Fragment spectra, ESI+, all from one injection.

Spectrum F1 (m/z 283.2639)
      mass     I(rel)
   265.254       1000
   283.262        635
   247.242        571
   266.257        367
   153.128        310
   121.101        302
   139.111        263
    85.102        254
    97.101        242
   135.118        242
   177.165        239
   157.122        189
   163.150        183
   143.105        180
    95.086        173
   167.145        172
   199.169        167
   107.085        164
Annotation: Ion formula C18H35O2+; adduct and structure open. It comes off at 10.2 min.
Peak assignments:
- m/z 283.262 C18H35O2+ (precursor)
- m/z 247.242 C18H31+ (loss of 2 H2O)
- m/z 199.169 C12H23O2+ (loss of C6H12)
- m/z 157.122 C9H17O2+
- m/z 153.128 C10H17O+
- m/z 135.118 C10H15+
- m/z 121.101 C9H13+
- m/z 107.085 C8H11+
- m/z 97.101 C7H13+
- m/z 95.086 C7H11+
- m/z 85.102 C6H13+

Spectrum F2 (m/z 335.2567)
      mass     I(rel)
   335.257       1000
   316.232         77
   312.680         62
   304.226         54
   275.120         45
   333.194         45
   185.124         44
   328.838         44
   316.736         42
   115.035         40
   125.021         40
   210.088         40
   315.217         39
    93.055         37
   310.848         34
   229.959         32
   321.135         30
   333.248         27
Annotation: Ion formula C19H36NaO3+; adduct and structure open. Another ion of the same compound would help confirm this. It comes off at 9.9 min.

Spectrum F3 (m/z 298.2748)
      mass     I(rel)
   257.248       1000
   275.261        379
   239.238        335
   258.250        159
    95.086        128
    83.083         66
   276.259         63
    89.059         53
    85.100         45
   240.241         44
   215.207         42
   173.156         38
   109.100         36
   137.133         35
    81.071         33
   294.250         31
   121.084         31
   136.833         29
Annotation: Best ion formula, uncertain: C18H36NO2+. This scan alone may not settle the call. It comes off at 10.0 min.
Peak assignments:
- m/z 257.248 C16H33O2+ (loss of C2H3N)
- m/z 95.086 C7H11+

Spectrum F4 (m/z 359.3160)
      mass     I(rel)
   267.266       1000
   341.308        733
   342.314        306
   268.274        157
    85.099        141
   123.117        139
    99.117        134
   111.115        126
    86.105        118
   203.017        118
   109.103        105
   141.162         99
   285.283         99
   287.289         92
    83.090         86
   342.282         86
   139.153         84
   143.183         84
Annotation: Ion formula C21H43O4+; adduct and structure open. It comes off at 10.4 min.

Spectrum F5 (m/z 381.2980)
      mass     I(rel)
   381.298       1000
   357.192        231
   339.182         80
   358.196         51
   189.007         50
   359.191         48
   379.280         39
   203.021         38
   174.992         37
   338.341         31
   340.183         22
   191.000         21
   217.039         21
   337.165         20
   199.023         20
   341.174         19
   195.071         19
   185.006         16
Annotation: Best ion formula, uncertain: C21H42NaO4+. Another ion of the same compound would help confirm this. It comes off at 10.2 min.

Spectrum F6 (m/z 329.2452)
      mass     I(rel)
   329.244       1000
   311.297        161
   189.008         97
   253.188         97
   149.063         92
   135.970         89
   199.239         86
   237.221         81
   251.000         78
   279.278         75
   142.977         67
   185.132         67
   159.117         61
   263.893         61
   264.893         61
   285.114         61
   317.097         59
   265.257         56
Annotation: Best ion formula, uncertain: C20H34NaO2+. Another ion of the same compound would help confirm this. It comes off at 10.1 min.

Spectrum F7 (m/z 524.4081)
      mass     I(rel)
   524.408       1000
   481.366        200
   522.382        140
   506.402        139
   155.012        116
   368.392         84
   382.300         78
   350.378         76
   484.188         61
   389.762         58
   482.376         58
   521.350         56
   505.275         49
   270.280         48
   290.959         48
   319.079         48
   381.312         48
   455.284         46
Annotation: Best ion formula, uncertain: C27H59NO6P+. It comes off at 10.3 min.

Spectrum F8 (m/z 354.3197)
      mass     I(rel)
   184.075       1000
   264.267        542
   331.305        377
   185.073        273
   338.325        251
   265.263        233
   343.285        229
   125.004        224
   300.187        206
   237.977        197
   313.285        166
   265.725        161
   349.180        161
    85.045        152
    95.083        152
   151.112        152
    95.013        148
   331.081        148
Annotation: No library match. No confident formula. Small ions: 151.112 C10H15O+, 95.013 C5H3O2+. It comes off at 10.1 min.

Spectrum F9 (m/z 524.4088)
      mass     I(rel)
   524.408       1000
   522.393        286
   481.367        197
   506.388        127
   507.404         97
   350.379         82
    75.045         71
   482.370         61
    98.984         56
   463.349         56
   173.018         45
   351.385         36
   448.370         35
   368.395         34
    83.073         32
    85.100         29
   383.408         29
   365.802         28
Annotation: Best ion formula, uncertain: C27H59NO6P+. It comes off at 10.3 min.

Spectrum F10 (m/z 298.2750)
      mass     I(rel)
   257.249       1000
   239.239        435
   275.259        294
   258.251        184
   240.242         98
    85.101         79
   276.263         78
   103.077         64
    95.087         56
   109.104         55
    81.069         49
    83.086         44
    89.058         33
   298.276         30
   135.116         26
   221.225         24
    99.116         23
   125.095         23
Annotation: Best ion formula, uncertain: C18H36NO2+. This scan alone may not settle the call. It comes off at 10.0 min.
Peak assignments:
- m/z 298.276 C18H36NO2+ (precursor)
- m/z 257.249 C16H33O2+ (loss of C2H3N)
- m/z 85.101 C6H13+
- m/z 83.086 C6H11+

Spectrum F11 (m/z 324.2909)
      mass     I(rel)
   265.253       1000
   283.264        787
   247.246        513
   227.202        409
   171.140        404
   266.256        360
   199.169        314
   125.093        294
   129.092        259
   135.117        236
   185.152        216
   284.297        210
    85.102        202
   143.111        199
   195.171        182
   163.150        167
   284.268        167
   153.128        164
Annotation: Best ion formula, uncertain: C20H38NO2+. This scan alone may not settle the call. It comes off at 10.3 min.

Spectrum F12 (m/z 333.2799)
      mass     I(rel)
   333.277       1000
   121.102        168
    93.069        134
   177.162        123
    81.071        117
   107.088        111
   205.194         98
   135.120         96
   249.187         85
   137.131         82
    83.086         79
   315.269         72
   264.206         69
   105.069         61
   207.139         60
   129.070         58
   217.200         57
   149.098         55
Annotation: A weak lead: FA 22:4, C22H36O2, [M+H]+. It comes off at 10.2 min.

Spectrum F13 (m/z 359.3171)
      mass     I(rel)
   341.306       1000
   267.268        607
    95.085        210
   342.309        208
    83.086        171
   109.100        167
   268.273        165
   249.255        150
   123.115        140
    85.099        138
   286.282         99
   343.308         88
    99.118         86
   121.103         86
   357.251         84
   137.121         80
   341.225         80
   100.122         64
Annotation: A weak lead: MG 18:0, C21H42O4, [M+H]+. This scan alone may not settle the call. It comes off at 10.3 min.
Peak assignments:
- m/z 341.306 C21H41O3+ (loss of H2O)
- m/z 267.268 C18H35O+ (loss of C3H8O3)
- m/z 109.100 C8H13+
- m/z 99.118 C7H15+
- m/z 95.085 C7H11+
- m/z 83.086 C6H11+

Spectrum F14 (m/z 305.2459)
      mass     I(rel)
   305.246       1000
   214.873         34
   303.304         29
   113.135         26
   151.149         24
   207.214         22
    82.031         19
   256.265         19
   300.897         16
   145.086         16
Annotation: Ion formula C18H34NaO2+; adduct and structure open. Another ion of the same compound would help confirm this. It comes off at 10.2 min.

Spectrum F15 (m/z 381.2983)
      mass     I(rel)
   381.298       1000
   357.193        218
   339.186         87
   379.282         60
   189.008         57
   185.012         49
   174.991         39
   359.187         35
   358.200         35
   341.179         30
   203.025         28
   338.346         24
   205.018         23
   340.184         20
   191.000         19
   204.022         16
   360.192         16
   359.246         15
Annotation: Best ion formula, uncertain: C21H42NaO4+. Another ion of the same compound would help confirm this. It comes off at 10.2 min.

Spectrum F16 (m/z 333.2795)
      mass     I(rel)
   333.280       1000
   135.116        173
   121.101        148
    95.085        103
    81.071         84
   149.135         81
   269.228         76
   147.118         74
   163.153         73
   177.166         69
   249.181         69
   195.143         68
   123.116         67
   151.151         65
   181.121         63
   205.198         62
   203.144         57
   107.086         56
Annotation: Ion formula C22H37O2+; adduct and structure open. It comes off at 10.2 min.

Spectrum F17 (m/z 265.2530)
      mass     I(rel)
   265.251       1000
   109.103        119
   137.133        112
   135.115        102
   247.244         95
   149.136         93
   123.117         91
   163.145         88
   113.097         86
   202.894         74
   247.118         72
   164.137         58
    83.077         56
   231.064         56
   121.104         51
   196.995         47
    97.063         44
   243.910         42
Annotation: Best ion formula, uncertain: C18H33O+. It comes off at 10.2 min.

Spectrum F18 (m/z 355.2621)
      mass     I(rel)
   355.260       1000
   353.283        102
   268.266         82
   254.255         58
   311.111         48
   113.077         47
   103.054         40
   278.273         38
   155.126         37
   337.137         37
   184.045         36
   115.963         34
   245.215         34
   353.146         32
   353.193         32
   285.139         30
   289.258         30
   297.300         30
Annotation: Best ion formula, uncertain: C22H36NaO2+. Another ion of the same compound would help confirm this. It comes off at 10.2 min.

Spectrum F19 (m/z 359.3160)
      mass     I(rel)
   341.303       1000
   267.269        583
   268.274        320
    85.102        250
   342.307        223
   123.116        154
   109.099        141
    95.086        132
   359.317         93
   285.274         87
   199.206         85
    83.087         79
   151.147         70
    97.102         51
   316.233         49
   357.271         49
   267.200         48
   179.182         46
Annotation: Ion formula C21H43O4+; adduct and structure open. This scan alone may not settle the call. It comes off at 10.3 min.

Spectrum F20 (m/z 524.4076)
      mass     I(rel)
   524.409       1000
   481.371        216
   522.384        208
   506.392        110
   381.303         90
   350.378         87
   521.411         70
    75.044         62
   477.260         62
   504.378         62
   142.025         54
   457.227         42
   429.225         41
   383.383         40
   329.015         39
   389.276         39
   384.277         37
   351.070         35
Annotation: Best ion formula, uncertain: C27H59NO6P+. It comes off at 10.3 min.

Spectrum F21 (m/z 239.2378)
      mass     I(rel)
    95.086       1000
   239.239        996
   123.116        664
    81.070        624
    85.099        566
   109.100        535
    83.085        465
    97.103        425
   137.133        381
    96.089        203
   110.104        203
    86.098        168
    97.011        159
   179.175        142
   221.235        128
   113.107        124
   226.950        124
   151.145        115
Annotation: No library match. No confident formula. Small ions: 137.133 C10H17+, 123.116 C9H15+, 95.086 C7H11+, 81.070 C6H9+. It comes off at 10.0 min.

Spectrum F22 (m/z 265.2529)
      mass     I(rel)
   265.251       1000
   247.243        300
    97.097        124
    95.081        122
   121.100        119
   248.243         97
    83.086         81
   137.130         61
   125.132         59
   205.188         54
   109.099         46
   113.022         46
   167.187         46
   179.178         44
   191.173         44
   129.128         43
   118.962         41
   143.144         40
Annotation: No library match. No confident formula. Neutral losses: H2O to 247.243. Small ions: 143.144 C9H19O+, 125.132 C9H17+. It comes off at 10.2 min.

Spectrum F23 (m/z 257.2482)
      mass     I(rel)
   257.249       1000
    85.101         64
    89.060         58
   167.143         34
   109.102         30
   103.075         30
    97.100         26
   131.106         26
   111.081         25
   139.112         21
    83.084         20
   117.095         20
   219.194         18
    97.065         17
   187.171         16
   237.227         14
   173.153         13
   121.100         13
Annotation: Ion formula C16H33O2+; adduct and structure open. Possibly formed in the source. It comes off at 10.0 min.

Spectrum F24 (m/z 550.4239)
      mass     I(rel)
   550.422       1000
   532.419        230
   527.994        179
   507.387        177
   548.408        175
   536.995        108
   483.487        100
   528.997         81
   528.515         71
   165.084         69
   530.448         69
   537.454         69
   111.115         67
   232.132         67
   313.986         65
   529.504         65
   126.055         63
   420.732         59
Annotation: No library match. No confident formula. Small ions: 126.055 C6H8NO2+. It comes off at 10.4 min.

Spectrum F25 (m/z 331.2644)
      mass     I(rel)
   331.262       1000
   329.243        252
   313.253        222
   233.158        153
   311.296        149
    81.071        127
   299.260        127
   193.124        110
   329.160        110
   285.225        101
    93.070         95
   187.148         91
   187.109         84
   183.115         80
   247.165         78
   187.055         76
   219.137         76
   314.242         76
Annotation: Best ion formula, uncertain: C22H35O2+. It comes off at 9.9 min.

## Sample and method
Source: Mus musculus
Instrument: Bruker impact HD (Q-TOF)
Preparation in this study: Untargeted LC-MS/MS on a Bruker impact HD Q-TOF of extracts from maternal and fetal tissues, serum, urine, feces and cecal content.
This injection: material: maternal small intestine; time: embryonic day 17.5
Data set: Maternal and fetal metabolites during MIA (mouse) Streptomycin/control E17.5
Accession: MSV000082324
